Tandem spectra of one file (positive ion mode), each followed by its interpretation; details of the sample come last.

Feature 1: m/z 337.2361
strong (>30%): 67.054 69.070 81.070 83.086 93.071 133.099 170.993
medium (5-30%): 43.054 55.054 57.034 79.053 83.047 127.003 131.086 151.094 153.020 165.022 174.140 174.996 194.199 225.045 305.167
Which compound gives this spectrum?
Ion formula probably C18H34NaO4+. The call may need more than this one scan. (p = 0.61).
Peak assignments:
- 43.054 = C3H7+
- 55.054 = C4H7+
- 57.034 = C3H5O+
- 67.054 = C5H7+
- 69.070 = C5H9+
- 81.070 = C6H9+
- 83.047 = C3H8NaO+
- 83.086 = C6H11+
- 93.071 = C7H9+
- 131.086 = C10H11+
- 174.140 = C13H18+•

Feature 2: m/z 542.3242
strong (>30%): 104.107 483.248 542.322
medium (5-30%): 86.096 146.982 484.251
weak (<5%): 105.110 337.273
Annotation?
Ion C26H50NNaO7P+, likely [M+Na]+ of C26H50NO7P; structure open. Class: Glycerophospholipids. (p = 0.97).
Peak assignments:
- 86.096 = C5H12N+
- 104.107 = C5H14NO+
- 146.982 = C2H5NaO4P+
- 483.248 = C23H41NaO7P+
- 542.322 = C26H50NNaO7P+ (precursor)

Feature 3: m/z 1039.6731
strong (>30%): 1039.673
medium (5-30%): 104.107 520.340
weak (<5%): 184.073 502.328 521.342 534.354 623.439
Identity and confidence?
Ion formula probably C52H101N2O14P2+.

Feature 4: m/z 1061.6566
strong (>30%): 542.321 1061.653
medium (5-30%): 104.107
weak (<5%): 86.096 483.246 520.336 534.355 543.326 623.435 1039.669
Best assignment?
Ion formula probably C52H100N2NaO14P2+.

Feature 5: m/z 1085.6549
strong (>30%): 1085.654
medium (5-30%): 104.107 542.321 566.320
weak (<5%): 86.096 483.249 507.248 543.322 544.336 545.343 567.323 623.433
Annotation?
Low-mass fragments fit 104.107 C5H14NO+, 86.096 C5H12N+. Often a marker: 104.107 (choline); isomers are possible.

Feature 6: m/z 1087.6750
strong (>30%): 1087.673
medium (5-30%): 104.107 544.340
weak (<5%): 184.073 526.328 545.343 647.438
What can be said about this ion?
The ion is C56H101N2O14P2+.

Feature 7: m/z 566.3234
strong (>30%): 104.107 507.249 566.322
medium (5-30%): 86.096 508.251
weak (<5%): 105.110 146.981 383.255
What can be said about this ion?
Likely the lipid LPC 20:4 (C28H50NO7P, [M+Na]+). (p = 0.89).
Peak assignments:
- 86.096 = C5H12N+
- 104.107 = C5H14NO+
- 146.981 = C2H5NaO4P+
- 507.249 = C25H41NaO7P+
- 566.322 = C28H50NNaO7P+ (precursor)

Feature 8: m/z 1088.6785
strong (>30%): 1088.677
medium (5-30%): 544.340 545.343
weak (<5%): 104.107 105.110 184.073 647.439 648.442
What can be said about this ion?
The ion is C56H101N2O14P2+. The selected precursor is its M+1 isotope peak.

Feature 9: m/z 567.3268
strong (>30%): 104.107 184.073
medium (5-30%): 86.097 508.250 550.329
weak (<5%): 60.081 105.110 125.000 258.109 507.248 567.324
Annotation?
Low-mass fragments fit 104.107 C5H14NO+, 86.097 C5H12N+. Often a marker: 104.107 (choline); isomers are possible.

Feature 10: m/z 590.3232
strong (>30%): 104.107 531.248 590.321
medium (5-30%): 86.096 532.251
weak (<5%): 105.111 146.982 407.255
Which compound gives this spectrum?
Tentatively the lipid LPC 22:6 (C30H50NO7P, [M+Na]+). (p = 0.68).
Peak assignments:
- 86.096 = C5H12N+
- 104.107 = C5H14NO+
- 531.248 = C27H41NaO7P+
- 590.321 = C30H50NNaO7P+ (precursor)

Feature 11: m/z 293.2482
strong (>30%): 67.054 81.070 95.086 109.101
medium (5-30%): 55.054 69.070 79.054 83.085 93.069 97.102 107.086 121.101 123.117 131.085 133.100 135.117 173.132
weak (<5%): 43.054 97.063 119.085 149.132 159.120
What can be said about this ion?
Tentatively the lipid FA 18:3 methyl ester (C19H32O2, [M+H]+). (p = 0.59).
Peak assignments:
- 43.054 = C3H7+
- 55.054 = C4H7+
- 67.054 = C5H7+
- 69.070 = C5H9+
- 79.054 = C6H7+
- 81.070 = C6H9+
- 83.085 = C6H11+
- 93.069 = C7H9+
- 95.086 = C7H11+
- 97.102 = C7H13+
- 107.086 = C8H11+
- 109.101 = C8H13+
- 119.085 = C9H11+
- 121.101 = C9H13+
- 123.117 = C9H15+
- 131.085 = C10H11+
- 133.100 = C10H13+
- 135.117 = C10H15+
- 149.132 = C11H17+

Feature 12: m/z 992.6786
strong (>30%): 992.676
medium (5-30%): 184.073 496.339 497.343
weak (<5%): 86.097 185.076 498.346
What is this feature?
The ion is C48H101N2O14P2+. The selected precursor is its M+1 isotope peak. (p = 0.94).

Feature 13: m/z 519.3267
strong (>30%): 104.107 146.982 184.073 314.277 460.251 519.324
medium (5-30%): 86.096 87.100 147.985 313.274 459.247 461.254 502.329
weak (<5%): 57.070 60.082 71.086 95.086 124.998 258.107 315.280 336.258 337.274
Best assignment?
Precursor loses C3H9N to 460.251. Low-mass fragments fit 104.107 C5H14NO+, 86.096 C5H12N+. Often a marker: 104.107 (choline); isomers are possible.

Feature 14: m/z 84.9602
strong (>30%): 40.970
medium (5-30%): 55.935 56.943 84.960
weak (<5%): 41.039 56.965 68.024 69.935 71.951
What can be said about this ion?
Reads as inorganic or metal-containing ion. (p = 0.80).

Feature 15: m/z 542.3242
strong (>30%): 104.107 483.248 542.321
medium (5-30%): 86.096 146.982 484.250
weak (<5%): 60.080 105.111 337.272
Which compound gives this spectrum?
Ion C26H50NNaO7P+, likely [M+Na]+ of C26H50NO7P; structure open. Class: Glycerophospholipids. (p = 0.97).
Peak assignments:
- 86.096 = C5H12N+
- 104.107 = C5H14NO+
- 146.982 = C2H5NaO4P+
- 483.248 = C23H41NaO7P+
- 542.321 = C26H50NNaO7P+ (precursor)

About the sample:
Organism: Homo sapiens
Acquired on: 6545 Q-TOF LC/MS
This injection: dose: 30 uL injection
Project: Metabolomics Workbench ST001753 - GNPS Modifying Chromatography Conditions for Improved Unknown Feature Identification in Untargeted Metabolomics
